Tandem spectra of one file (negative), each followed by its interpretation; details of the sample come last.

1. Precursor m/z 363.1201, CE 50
95.050 <5>[C6H7O-] 108.045 <23>[C6H6NO-] 114.949 <3> 121.053 <10>[C7H7NO-•] 122.061 <3> 123.032 <37>[C6H5NO2-•] 126.904 <1> 130.983 <1> 136.077 <54>[C8H10NO-] 136.932 <4> 137.080 <3> 138.056 <95>[C7H8NO2-] 139.059 <5> 146.961 <2> 184.076 <4>[C12H10NO-] 199.088 <1> 199.100 <7> 200.059 <9> 212.059 <5> 214.111 <6> 214.123 <18>[C14H16NO-] 227.083 <90>[C13H11N2O2-] 228.086 <9> 241.098 <3> 242.106 <100>[C14H14N2O2-•] 243.109 <12> 257.129 <60>[C15H17N2O2-] 258.133 <7>
Result: Ion formula probably C17H19N2O7-. Confidence 0.57.

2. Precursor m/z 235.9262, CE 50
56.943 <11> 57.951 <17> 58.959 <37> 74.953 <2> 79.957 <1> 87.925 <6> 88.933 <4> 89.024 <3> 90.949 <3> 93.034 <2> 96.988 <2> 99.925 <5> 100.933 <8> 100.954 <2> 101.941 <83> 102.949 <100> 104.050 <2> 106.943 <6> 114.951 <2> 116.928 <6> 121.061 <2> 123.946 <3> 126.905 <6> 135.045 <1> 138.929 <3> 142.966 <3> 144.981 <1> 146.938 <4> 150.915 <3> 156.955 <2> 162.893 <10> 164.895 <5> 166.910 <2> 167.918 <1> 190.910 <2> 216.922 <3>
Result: Reads as inorganic or metal-containing ion. Confidence 0.80.

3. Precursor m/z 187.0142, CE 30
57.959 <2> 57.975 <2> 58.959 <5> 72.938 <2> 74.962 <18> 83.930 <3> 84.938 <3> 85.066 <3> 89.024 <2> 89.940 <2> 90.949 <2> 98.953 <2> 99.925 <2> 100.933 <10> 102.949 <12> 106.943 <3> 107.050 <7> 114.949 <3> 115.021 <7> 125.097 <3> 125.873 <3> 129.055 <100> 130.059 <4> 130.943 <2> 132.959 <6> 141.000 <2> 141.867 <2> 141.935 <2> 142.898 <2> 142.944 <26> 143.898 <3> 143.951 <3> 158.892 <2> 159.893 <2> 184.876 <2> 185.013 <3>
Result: Unassigned.

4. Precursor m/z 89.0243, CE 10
60.993 <1>[CHO3-] 71.014 <1>[C3H3O2-] 87.009 <1> 89.024 <100>[C3H5O3- (precursor)]
Result: Likely Lactic acid, CC(O)C(=O)O (C3H6O3, [M-H]-). Confidence 0.87.
Structure candidates for C3H6O3 [M-H]-, most likely first: Lactic acid, CC(O)C(=O)O: 87%; Dihydroxyacetone, O=C(CO)CO: 6%; other: 7%

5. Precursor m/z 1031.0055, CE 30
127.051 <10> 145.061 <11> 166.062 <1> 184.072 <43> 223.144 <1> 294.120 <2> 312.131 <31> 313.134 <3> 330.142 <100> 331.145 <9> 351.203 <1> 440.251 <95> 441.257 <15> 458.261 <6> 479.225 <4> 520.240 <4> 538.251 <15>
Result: Fragments with one fitting formula: 145.061 C5H9N2O3-, 127.051 C5H7N2O2-.

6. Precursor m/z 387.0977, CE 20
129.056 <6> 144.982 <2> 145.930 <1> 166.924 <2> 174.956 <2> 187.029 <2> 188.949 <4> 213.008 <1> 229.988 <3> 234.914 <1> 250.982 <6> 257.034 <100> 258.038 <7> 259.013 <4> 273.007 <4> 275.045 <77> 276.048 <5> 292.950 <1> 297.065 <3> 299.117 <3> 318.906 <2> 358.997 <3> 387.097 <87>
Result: Ranked ion formulas (unconfirmed): C13H23O11S- 0.10. Fragments with one fitting formula: 129.056 C6H9O3-.

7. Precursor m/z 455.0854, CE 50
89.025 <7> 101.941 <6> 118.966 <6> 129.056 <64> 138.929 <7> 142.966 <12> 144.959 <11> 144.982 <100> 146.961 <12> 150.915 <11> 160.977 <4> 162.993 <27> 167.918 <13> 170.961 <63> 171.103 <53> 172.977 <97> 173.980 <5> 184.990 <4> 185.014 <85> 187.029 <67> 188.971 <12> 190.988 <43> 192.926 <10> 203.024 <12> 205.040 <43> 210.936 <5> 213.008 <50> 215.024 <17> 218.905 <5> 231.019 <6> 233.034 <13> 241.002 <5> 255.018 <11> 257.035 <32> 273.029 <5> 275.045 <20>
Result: Fragments with one fitting formula: 171.103 C9H15O3-, 129.056 C6H9O3-, 89.025 C3H5O3-.

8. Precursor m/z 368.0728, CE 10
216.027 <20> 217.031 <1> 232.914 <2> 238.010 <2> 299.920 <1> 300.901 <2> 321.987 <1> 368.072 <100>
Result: Ranked ion formulas (unconfirmed): C14H14N3O9- 0.21.

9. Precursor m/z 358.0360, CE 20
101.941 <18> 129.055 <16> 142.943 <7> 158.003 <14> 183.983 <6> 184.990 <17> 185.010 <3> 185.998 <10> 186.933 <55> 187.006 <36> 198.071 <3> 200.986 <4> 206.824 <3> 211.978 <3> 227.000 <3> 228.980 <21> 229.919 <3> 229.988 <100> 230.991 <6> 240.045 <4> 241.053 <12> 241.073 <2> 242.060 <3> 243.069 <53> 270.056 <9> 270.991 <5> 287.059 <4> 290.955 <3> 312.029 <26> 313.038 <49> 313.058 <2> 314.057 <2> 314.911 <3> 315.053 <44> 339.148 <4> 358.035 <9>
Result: Reads as iron adduct ion (FeC13H18O8-). Confidence 0.61.

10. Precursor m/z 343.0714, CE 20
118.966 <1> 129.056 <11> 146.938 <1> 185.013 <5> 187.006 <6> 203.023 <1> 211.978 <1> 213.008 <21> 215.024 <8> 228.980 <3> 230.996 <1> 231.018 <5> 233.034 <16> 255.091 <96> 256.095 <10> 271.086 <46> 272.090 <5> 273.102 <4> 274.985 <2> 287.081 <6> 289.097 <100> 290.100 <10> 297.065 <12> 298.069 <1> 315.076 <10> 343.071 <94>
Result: Mass differences fit CH2O2 to 297.065. Fragments with one fitting formula: 129.056 C6H9O3-.

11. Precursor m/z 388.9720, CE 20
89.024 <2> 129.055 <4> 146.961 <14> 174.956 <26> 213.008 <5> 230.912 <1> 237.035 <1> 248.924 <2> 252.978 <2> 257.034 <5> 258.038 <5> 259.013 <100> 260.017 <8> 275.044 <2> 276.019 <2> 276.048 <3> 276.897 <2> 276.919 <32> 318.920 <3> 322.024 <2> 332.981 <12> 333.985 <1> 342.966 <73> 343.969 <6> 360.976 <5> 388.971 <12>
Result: Reads as inorganic or metal-containing ion. Confidence 0.80.

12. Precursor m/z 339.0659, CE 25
78.959 <3> 79.957 <2> 89.024 <3>[C3H5O3-] 114.857 <1> 127.051 <1> 152.995 <3> 153.066 <5>[C7H9N2O2-] 156.999 <1> 169.018 <1> 203.013 <1> 208.953 <1> 259.108 <42>[C14H15N2O3-] 260.112 <3> 280.905 <3> 295.106 <3> 301.772 <1> 321.194 <3> 339.065 <100>[C14H15N2O6S- (precursor)]
Result: [M-H]- of C14H16N2O6S; a weak lead is cyclo(Pro-sTyr), O=C1NC(Cc2ccc(OS(=O)(=O)O)cc2)C(=O)N2CCCC12 or something close to it. Confidence 0.52.
Structure candidates for C14H16N2O6S [M-H]-, most likely first: cyclo(Pro-sTyr), O=C1NC(Cc2ccc(OS(=O)(=O)O)cc2)C(=O)N2CCCC12: 52%; other: 48%

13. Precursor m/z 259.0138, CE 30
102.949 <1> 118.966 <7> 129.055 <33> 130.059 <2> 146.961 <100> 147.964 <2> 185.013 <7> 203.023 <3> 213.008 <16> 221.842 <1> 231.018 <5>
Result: Reads as inorganic or metal-containing ion. This scan alone may not settle the call. Confidence 0.78.

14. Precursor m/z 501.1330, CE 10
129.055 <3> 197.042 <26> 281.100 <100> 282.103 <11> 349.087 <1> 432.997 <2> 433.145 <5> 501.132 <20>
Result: Ranked ion formulas (unconfirmed): C24H25N2O8S- 0.35.

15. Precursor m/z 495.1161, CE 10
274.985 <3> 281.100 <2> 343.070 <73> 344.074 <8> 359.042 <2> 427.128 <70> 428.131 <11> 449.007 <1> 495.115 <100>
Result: Ranked ion formulas (unconfirmed): C24H23N4O4S2- 0.11.

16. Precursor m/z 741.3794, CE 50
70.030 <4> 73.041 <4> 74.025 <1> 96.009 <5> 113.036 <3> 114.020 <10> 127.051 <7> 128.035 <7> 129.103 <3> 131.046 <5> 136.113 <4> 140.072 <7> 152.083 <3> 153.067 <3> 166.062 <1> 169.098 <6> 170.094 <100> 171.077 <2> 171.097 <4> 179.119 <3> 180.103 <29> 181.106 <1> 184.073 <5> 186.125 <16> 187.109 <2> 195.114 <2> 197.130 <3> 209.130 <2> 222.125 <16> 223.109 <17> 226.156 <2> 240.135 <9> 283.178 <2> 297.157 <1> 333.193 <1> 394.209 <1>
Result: Fragments with one fitting formula: 169.098 C8H13N2O2-, 140.072 C7H10NO2-, 128.035 C5H6NO3-, 127.051 C5H7N2O2-, 114.020 C4H4NO3-.

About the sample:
Study organism: Homo sapiens
Project: Recurrent unidentified spectra of human plasma (consensus spectra)
